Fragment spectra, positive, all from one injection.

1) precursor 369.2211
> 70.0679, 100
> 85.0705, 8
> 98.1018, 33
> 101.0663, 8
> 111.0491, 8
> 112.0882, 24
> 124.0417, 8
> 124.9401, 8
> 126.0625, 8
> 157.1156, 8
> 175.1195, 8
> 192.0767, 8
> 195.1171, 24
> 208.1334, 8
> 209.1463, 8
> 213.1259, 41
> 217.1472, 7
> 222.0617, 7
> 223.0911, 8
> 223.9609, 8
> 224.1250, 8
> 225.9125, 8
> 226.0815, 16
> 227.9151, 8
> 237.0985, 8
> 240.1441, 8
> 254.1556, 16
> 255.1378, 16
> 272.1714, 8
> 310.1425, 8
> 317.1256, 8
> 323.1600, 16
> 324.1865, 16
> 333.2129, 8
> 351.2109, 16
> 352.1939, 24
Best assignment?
Ion formula probably C16H29N6O4+. RT 7.3 min.

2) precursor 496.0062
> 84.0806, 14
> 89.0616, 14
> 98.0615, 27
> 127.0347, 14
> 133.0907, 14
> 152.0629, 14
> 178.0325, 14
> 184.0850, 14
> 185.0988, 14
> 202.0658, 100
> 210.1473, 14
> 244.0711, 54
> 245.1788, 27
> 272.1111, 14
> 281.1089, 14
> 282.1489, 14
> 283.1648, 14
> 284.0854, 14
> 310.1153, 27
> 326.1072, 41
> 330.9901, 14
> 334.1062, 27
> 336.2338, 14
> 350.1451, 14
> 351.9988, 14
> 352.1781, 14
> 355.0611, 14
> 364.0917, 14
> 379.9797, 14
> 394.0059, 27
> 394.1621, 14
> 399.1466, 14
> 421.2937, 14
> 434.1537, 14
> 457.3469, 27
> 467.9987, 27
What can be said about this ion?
Small ions: 89.0616 C4H9O2+, 84.0806 C5H10N+. Formula: undetermined. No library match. The spectrum may be mixed. RT 7.3 min.

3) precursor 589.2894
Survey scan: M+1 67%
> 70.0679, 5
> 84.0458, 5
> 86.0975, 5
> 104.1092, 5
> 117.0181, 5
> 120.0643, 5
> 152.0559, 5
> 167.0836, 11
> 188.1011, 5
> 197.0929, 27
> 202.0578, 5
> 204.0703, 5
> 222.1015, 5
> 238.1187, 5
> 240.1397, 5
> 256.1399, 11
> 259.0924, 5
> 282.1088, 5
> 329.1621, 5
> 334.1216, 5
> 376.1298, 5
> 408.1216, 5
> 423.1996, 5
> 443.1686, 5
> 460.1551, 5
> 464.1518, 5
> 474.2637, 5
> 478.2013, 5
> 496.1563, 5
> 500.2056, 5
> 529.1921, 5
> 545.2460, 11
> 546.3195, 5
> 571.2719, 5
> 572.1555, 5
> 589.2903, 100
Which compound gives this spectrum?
Small ions: 104.1092 C5H14NO+, 86.0975 C5H12N+, 84.0458 C4H6NO+. Formula: undetermined. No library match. RT 7.3 min.

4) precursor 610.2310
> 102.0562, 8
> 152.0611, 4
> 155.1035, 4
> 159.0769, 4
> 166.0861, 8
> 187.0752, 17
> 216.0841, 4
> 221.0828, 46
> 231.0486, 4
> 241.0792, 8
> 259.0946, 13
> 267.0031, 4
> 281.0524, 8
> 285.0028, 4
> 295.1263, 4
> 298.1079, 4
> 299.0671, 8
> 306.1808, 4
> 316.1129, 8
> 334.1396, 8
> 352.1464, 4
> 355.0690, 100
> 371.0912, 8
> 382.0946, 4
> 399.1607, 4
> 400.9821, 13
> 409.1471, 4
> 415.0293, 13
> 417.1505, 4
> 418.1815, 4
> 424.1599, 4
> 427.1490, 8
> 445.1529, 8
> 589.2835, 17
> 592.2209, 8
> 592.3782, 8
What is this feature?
Small ions: 102.0562 C4H8NO2+. Candidate ion formulas, none certain: C32H36NO11+ 0.23. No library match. RT 7.3 min.

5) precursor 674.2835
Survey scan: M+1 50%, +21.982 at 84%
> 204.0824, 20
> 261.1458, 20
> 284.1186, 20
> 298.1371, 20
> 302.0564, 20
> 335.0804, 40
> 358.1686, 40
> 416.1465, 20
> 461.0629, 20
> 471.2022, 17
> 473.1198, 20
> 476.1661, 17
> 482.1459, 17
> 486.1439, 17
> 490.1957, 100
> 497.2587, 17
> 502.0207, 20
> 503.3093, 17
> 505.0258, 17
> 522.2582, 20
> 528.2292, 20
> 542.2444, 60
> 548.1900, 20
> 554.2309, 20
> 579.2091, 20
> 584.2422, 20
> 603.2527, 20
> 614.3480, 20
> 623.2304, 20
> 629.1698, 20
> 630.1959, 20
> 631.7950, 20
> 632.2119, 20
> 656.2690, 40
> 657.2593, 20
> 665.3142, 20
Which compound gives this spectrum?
Mass differences fit C5H8O4 to 542.2444, C6H10O4 to 528.2292. Candidate ion formulas, none certain: C34H44NO13+ 0.13; C33H44N3O12+ 0.10. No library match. RT 7.3 min.

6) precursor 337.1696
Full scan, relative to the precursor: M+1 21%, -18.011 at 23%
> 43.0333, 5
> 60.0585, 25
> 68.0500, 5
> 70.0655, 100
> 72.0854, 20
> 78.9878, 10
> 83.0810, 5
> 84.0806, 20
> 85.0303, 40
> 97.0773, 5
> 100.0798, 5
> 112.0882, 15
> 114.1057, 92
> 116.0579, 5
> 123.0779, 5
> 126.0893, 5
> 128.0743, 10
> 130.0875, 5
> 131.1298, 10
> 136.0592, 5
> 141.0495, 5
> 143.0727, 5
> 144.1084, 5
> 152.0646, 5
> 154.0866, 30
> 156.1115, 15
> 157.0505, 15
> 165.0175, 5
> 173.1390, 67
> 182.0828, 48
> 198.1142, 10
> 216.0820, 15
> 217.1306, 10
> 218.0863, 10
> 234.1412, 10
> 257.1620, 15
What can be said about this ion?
Small ions: 131.1298 C5H15N4+, 85.0303 C4H5O2+, 84.0806 C5H10N+, 70.0655 C4H8N+. Formula: undetermined. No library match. RT 7.3 min.

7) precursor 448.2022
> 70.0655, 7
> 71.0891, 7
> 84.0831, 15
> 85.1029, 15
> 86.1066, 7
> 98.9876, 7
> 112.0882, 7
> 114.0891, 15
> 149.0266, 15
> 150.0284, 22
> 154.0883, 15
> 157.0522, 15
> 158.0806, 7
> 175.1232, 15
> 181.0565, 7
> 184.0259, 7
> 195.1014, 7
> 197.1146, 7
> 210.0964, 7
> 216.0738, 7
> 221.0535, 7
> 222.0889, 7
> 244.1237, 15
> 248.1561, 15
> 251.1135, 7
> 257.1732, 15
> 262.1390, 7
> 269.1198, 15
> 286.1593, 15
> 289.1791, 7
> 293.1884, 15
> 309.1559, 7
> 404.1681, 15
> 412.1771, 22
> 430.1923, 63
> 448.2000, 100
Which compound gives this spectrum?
Small ions: 85.1029 C6H13+, 70.0655 C4H8N+. Formula: undetermined. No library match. RT 7.3 min.

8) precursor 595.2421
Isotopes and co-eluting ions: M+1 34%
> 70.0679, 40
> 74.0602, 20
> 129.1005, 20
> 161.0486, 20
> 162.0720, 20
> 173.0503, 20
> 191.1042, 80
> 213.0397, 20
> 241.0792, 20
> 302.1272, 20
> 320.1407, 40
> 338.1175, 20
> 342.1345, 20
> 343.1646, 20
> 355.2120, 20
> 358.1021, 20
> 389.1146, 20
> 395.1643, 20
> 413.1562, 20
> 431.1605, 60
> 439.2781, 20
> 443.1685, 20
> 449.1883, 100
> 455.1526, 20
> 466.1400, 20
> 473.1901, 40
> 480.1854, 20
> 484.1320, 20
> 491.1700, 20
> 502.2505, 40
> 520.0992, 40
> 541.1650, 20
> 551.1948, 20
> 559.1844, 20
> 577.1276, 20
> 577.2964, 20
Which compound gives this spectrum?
Mass differences fit C6H10O4 to 449.1883. Small ions: 74.0602 C3H8NO+. Formula: undetermined. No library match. RT 7.3 min.

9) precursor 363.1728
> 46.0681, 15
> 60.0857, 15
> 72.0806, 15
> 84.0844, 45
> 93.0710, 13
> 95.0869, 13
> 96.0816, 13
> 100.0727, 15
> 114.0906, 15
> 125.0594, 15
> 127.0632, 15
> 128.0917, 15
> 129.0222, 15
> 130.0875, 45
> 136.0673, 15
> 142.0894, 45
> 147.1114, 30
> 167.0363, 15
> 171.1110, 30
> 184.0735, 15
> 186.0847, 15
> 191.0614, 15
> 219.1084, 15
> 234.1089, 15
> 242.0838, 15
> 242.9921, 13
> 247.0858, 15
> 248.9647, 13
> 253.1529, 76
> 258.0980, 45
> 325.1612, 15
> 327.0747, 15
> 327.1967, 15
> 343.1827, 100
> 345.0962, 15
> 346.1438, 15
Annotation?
Small ions: 96.0816 C6H10N+, 95.0869 C7H11+, 93.0710 C7H9+, 72.0806 C4H10N+. Formula: undetermined. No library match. RT 7.3 min.

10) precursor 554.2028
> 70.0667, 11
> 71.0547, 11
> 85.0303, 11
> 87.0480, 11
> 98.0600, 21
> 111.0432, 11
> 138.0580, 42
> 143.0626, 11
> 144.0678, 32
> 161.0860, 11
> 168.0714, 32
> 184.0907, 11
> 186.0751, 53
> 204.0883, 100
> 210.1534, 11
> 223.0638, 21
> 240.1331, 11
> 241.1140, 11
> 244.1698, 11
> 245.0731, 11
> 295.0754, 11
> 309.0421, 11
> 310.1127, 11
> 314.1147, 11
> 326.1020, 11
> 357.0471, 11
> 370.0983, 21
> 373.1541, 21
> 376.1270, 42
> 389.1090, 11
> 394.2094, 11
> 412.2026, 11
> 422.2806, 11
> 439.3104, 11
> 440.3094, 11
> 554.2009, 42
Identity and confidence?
Small ions: 85.0303 C4H5O2+, 70.0667 C4H8N+. Formula: undetermined. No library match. RT 7.3 min.

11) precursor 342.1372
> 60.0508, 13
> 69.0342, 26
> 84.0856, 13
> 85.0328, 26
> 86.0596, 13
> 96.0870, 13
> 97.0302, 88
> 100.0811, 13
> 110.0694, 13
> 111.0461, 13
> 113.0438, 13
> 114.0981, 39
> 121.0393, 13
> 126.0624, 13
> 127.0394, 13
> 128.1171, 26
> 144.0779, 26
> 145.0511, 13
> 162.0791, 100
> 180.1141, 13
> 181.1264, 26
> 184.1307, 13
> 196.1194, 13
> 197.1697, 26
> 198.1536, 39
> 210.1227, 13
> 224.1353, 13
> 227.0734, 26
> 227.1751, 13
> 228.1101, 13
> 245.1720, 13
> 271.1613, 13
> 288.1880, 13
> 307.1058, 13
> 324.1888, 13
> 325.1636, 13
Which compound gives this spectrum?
Ion formula probably C12H24NO10+. Much of the strong signal is not assigned to this ion. RT 7.3 min.

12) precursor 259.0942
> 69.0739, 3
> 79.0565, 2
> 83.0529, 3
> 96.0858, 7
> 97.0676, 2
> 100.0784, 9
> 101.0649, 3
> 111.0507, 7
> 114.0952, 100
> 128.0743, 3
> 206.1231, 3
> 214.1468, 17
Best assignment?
Ion formula probably C10H15N2O6+. This ion alone may not settle the call. Much of the strong signal is not assigned to this ion. RT 7.3 min.

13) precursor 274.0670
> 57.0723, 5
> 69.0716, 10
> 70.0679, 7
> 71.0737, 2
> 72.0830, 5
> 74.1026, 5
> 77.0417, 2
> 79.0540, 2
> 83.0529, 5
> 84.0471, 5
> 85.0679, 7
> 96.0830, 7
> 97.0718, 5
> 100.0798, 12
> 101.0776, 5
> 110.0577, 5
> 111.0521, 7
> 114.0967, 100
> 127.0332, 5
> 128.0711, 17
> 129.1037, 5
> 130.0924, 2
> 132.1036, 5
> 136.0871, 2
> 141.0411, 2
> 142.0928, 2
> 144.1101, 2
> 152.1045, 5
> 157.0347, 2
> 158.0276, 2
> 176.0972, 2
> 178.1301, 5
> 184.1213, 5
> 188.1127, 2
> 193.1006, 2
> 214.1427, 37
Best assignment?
Small ions: 69.0716 C5H9+. Formula: undetermined. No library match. The spectrum may be mixed. RT 7.3 min.

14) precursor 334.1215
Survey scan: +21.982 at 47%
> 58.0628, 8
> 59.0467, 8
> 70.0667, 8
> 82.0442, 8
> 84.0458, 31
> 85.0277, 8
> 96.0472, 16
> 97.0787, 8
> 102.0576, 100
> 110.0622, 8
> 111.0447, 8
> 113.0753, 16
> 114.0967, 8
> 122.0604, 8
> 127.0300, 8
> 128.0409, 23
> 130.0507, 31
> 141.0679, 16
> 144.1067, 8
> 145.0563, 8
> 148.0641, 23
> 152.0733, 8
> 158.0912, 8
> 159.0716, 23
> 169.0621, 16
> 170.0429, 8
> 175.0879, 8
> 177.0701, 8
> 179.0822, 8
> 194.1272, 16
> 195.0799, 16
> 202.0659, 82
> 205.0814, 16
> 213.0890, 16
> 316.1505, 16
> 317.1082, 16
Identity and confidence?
Mass differences fit C5H7NO3 to 205.0814. Small ions: 110.0622 C6H8NO+, 84.0458 C4H6NO+, 70.0667 C4H8N+. Formula: undetermined. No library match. RT 7.3 min.

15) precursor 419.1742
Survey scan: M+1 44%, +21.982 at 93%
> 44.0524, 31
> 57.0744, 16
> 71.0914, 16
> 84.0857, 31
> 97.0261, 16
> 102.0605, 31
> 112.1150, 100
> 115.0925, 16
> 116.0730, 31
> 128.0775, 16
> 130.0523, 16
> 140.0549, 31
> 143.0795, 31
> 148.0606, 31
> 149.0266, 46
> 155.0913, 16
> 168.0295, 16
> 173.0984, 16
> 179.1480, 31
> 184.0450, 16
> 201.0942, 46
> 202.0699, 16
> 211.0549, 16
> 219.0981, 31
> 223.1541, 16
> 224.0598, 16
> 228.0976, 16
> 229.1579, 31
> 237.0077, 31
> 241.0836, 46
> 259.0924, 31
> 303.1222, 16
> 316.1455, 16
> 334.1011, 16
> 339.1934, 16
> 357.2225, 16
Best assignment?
Small ions: 116.0730 C5H10NO2+. Formula: undetermined. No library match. RT 7.3 min.

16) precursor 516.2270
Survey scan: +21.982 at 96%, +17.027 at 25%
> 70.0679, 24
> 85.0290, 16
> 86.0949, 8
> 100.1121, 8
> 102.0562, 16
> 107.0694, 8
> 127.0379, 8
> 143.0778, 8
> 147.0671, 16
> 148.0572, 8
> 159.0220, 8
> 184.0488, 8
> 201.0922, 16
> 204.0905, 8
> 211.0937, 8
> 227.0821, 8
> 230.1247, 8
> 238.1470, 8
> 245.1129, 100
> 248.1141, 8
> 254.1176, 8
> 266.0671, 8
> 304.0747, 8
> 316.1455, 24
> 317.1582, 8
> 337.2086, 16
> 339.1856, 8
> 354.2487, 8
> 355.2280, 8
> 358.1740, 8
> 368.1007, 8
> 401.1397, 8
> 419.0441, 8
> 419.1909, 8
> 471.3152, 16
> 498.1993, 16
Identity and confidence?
Small ions: 102.0562 C4H8NO2+, 100.1121 C6H14N+. Candidate ion formulas, none certain: C31H35NO4P+ 0.49. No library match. RT 7.3 min.

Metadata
Source: Haliotis discus hannai
Mass spectrometer: ABI Sciex 5600 TripleTOF
Sample: treatment: 31 °C acute heat for 3 hours; method: positive ion mode, HILIC; acclimation: 30 °C for 62 days; material: hepatopancreas; chromatography: HILIC; Acquity UPLC BEH Amide (100 x 2.1mm, 1.7µm); heat exposure: group H exposure to 31°C for 3hours
Title: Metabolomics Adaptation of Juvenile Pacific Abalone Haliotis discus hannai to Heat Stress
